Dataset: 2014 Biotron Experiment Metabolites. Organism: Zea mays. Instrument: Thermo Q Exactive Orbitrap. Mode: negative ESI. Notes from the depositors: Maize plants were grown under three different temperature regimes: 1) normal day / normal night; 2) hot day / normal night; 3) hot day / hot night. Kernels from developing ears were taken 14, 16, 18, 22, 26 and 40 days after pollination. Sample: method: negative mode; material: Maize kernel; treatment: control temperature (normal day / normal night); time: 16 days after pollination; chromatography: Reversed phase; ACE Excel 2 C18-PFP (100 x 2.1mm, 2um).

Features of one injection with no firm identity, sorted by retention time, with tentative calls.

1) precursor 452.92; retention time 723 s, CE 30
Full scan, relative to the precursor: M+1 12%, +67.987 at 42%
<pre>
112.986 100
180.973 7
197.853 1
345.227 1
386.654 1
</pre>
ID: Reads as salt cluster ion (C7H3O10F6Na4-).

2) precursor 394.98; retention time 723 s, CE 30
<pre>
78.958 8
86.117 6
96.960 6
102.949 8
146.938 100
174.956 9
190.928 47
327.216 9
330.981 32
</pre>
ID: Reads as inorganic or metal-containing ion.

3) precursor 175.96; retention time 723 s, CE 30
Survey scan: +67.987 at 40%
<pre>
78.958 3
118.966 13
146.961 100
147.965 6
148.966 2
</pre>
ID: Reads as inorganic or metal-containing ion.

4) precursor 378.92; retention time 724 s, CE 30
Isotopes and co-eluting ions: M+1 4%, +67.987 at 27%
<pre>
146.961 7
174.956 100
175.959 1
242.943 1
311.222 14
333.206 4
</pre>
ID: Reads as inorganic or metal-containing ion.

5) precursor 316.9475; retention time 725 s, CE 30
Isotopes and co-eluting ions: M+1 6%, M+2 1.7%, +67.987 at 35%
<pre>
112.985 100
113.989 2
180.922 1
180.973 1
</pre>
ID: Reads as salt cluster ion (C5H5O10Na4-).

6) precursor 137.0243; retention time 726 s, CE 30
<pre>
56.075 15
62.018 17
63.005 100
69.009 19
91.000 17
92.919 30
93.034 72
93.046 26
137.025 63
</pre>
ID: Small ions: 93.034 C6H5O-, 69.009 C2HN2O-. Often a marker: 93.034 (phenolate); isomers are possible. The spectrum may be mixed.

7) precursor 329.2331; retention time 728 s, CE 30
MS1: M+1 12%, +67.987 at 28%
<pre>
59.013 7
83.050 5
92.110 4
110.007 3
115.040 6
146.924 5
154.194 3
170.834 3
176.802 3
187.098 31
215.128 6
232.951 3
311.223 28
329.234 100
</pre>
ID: Small ions: 115.040 C5H7O3-, 83.050 C5H7O-.

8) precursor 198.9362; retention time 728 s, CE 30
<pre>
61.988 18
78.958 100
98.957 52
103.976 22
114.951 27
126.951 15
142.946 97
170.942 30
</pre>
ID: Reads as inorganic or metal-containing ion. The spectrum may be mixed.

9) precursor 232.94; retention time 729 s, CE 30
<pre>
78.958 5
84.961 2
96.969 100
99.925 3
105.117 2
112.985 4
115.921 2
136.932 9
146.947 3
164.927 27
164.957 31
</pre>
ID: Reads as inorganic or metal-containing ion.

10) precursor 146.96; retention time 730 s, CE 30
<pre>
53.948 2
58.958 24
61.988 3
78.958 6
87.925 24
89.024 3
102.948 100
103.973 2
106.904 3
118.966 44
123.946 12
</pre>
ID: Reads as inorganic or metal-containing ion. The spectrum may be mixed.

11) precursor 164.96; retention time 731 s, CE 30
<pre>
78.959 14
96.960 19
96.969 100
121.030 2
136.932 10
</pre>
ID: Reads as inorganic or metal-containing ion.

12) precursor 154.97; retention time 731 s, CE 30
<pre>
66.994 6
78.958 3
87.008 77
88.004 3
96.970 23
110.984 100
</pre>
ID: Reads as inorganic or metal-containing ion.

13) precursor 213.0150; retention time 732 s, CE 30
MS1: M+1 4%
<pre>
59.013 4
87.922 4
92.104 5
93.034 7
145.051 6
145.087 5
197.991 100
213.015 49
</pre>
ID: Small ions: 93.034 C6H5O-.

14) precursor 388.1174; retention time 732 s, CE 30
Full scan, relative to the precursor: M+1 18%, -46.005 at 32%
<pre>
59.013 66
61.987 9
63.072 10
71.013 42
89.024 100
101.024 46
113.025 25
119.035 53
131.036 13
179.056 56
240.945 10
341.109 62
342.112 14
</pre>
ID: Small ions: 119.035 C4H7O4-, 113.025 C5H5O3-, 101.024 C4H5O3-, 89.024 C3H5O3-. Often a marker: 113.025 (hexuronic acid or hexose fragment), 89.024 (lactate); isomers are possible.

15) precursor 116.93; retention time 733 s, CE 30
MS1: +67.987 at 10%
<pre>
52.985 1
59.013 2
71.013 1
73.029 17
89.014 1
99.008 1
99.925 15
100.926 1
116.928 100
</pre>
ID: Unknown.
